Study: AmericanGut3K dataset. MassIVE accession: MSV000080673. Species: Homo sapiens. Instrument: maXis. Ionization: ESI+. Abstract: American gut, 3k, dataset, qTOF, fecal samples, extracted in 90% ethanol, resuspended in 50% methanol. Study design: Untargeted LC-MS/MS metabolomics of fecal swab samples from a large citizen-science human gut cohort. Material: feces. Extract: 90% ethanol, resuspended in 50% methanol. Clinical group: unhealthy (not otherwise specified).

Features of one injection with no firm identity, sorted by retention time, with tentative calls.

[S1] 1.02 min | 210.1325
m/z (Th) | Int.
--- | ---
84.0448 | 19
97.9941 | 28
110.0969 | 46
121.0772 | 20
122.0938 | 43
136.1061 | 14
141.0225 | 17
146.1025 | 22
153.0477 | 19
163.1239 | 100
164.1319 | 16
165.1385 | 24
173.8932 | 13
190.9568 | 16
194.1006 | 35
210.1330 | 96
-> Small ions: 110.0969 C7H12N+.

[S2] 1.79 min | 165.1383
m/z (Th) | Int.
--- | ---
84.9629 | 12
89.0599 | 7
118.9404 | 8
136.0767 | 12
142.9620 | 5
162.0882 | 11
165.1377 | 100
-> Best ion formula, uncertain: C10H17N2+.

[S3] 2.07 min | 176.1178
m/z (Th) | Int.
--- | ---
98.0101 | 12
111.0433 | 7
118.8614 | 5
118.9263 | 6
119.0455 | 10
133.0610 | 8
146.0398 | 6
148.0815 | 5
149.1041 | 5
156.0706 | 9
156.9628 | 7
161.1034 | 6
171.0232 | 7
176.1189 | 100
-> Best ion formula, uncertain: C10H14N3+. A better scan would help confirm this.
